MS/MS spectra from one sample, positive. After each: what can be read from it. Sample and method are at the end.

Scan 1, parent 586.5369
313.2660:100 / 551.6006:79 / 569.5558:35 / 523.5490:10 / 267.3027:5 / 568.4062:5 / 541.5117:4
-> Ion formula probably C35H72NO5+. Much of the strong signal is not assigned to this ion. Observed at 3492 s.

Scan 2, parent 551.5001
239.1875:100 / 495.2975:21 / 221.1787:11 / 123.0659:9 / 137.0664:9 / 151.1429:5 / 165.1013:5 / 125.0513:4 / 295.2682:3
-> Ion formula C35H67O4+; adduct and structure open. This scan alone may not settle the call. Observed at 3493 s.

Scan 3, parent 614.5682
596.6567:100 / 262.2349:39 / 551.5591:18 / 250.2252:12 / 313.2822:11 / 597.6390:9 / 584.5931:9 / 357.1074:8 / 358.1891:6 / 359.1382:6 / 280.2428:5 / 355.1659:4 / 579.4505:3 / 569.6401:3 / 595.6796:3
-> Ion formula probably C37H76NO5+. This scan alone may not settle the call. Much of the strong signal is not assigned to this ion. Observed at 3497 s.

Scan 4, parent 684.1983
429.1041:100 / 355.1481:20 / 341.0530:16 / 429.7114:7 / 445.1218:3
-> Reads as siloxane background ion. This scan alone may not settle the call. Estimated probability 0.93. Observed at 3506 s.

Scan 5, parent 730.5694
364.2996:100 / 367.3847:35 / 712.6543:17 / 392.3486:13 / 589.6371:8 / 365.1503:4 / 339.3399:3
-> Ion formula probably C41H81NO7P+. Observed at 3507 s.
Fragment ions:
  364.2996 C26H38N+

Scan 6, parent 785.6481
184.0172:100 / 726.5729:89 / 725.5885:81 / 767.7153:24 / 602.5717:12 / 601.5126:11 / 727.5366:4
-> Ion formula probably C45H90N2O6P+. This scan alone may not settle the call. Observed at 3508 s.

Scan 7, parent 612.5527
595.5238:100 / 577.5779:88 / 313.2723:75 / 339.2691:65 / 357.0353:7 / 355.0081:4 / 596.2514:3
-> Ion formula probably C37H74NO5+. Observed at 3509 s.

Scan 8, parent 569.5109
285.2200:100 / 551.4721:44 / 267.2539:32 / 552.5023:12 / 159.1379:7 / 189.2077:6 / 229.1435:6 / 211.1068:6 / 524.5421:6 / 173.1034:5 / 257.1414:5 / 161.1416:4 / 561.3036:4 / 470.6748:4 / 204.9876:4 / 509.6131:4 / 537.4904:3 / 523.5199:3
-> Ion formula probably C35H69O5+. Estimated probability 0.66. Observed at 3510 s.
Fragment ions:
  159.1379 C9H19O2+
  229.1435 C12H21O4+
  285.2200 C20H29O+

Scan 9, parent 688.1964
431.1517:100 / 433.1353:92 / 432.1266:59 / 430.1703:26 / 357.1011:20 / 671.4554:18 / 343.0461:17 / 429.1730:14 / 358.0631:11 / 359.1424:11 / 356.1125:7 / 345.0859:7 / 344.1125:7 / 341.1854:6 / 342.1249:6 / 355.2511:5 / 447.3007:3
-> Tentative formulas, best first: C34H35NNaO13+ (83% of fragment height). Observed at 3512 s.

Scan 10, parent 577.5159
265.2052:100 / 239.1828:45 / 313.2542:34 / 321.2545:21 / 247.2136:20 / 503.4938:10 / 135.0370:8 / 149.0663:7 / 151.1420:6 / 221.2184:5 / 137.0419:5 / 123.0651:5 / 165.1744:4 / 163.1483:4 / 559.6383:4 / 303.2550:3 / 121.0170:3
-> Ion formula C37H69O4+; adduct and structure open. This scan alone may not settle the call. Much of the strong signal is not assigned to this ion. Observed at 3513 s.

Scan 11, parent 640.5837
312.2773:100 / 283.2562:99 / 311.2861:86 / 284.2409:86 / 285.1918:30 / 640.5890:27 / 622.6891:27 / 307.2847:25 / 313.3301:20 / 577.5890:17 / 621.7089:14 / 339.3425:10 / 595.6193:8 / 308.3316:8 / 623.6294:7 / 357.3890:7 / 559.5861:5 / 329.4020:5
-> Ion formula probably C39H78NO5+. Much of the strong signal is not assigned to this ion. Observed at 3514 s.

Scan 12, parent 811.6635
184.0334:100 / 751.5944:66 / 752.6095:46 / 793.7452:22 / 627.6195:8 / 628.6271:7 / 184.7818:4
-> Ion formula probably C47H92N2O6P+. Another ion of the same compound would help confirm this. Much of the strong signal is not assigned to this ion. Observed at 3515 s.

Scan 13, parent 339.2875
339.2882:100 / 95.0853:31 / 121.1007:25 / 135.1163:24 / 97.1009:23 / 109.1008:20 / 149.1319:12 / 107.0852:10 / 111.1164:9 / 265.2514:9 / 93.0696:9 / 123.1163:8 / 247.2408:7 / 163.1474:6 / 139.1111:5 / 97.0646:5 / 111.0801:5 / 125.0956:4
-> Ion C21H39O3+, likely [M+H-H2O]+ of C21H40O4; structure open. Estimated probability 0.84. Observed at 3517 s.
Fragment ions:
  93.0696 C7H9+
  95.0853 C7H11+
  97.0646 C6H9O+
  97.1009 C7H13+
  107.0852 C8H11+
  109.1008 C8H13+
  111.0801 C7H11O+
  111.1164 C8H15+
  121.1007 C9H13+
  123.1163 C9H15+
  125.0956 C8H13O+
  135.1163 C10H15+
  139.1111 C9H15O+
  149.1319 C11H17+
  163.1474 C12H19+
  247.2408 C18H31+
  265.2514 C18H33O+
  339.2882 C21H39O3+ precursor

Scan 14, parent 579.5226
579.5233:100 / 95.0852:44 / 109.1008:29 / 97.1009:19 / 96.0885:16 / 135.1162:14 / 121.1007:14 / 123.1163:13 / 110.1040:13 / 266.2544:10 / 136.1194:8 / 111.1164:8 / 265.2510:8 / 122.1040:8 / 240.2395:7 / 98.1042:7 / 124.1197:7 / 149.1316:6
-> Fragments with one fitting formula: 149.1316 C11H17+, 135.1162 C10H15+, 123.1163 C9H15+, 121.1007 C9H13+, 111.1164 C8H15+, 109.1008 C8H13+, 97.1009 C7H13+, 95.0852 C7H11+. Observed at 3519 s.

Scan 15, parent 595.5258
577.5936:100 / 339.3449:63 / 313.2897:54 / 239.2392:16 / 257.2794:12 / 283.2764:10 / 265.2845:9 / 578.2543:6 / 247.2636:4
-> Ion formula C37H71O5+; adduct and structure open. This scan alone may not settle the call. Observed at 3523 s.

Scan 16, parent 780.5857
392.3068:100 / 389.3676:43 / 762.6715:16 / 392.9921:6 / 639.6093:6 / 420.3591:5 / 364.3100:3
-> Ion formula probably C45H83NO7P+. Estimated probability 0.74. Observed at 3526 s.

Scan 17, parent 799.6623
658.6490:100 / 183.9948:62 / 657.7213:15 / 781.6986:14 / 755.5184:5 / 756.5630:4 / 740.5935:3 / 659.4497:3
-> A weak lead: PE-Cer 44:2;O2, C46H91N2O6P, [M+H]+. Estimated probability 0.55. Observed at 3527 s.
Fragment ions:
  658.6490 C44H84NO2+

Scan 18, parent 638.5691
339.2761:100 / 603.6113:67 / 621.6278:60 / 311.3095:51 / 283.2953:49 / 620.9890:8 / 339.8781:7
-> Ion formula probably C39H76NO5+. This scan alone may not settle the call. Much of the strong signal is not assigned to this ion. Observed at 3528 s.

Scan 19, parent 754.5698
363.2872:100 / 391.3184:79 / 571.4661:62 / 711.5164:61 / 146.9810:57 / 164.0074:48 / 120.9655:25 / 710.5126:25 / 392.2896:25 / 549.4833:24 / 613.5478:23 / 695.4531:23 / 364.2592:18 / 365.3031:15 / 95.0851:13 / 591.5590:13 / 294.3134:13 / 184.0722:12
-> Ion formula probably C43H81NO7P+. Class: Glycerophospholipids. Estimated probability 0.87. Observed at 3528 s.
Fragment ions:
  95.0851 C7H11+
  184.0722 C5H15NO4P+
  294.3134 C20H40N+
  363.2872 C23H39O3+
  364.2592 C18H39NO4P+
  365.3031 C23H41O3+
  391.3184 C25H43O3+
  392.2896 C20H43NO4P+
  549.4833 C35H65O4+
  710.5126 C40H73NO7P+
  711.5164 C40H74NO7P+•

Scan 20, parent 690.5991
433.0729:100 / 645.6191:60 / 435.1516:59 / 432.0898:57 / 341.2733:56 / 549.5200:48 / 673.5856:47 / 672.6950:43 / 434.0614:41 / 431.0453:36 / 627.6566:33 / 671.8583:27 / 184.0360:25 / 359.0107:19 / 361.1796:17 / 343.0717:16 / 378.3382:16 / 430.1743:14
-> Ion formula probably C43H80NO5+. Much of the strong signal is not assigned to this ion. Observed at 3531 s.

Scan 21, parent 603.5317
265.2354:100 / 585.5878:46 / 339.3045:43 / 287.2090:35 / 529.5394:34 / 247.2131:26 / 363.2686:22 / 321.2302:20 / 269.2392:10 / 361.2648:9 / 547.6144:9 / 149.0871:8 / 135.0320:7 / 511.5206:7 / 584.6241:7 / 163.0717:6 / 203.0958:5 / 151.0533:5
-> Ion formula probably C39H71O4+. Much of the strong signal is not assigned to this ion. Observed at 3532 s.

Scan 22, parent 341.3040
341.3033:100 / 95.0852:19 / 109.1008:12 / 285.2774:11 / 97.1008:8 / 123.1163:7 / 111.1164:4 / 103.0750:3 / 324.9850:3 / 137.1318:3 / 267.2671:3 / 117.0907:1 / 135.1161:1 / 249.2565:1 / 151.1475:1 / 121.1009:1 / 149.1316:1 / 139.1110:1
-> Likely the lipid MG 18:0 (C21H42O4, [M+H-H2O]+). Estimated probability 0.83. Observed at 3541 s.
Fragment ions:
  95.0852 C7H11+
  97.1008 C7H13+
  103.0750 C5H11O2+
  109.1008 C8H13+
  111.1164 C8H15+
  117.0907 C6H13O2+
  121.1009 C9H13+
  123.1163 C9H15+
  135.1161 C10H15+
  137.1318 C10H17+
  151.1475 C11H19+
  249.2565 C18H33+
  267.2671 C18H35O+
  285.2774 C18H37O2+
  341.3033 C21H41O3+ precursor

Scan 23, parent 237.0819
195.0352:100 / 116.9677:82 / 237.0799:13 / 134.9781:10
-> Reads as calcium adduct ion (CaC8H21O3S+). Estimated probability 0.93. Observed at 3550 s.

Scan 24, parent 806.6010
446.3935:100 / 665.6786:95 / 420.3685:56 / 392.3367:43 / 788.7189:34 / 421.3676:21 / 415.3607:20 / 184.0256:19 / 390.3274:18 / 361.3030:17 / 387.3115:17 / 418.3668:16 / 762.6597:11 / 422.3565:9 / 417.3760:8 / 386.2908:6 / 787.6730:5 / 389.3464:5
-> Ion formula probably C47H85NO7P+. This scan alone may not settle the call. Observed at 3552 s.

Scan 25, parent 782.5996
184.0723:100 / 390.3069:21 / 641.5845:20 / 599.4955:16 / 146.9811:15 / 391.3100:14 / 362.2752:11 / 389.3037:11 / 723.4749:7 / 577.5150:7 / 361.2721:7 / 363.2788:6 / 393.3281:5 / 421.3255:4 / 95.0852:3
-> Ion formula probably C45H85NO7P+. Estimated probability 0.78. Observed at 3555 s.
Fragment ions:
  184.0723 C5H15NO4P+
  361.2721 C23H37O3+
  389.3037 C25H41O3+
  577.5150 C37H69O4+
  641.5845 C43H77O3+

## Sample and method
Organism: Mus musculus
Mass spectrometer: LTQ Orbitrap Velos Pro
Study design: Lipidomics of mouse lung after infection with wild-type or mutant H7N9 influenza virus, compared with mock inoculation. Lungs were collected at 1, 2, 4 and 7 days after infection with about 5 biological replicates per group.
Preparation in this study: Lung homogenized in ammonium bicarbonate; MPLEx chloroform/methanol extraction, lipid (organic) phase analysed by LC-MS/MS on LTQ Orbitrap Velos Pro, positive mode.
This injection: time: 7 days; material: lung; method: lipidomics LC-MS/MS positive mode, LTQ Orbitrap Velos Pro
Data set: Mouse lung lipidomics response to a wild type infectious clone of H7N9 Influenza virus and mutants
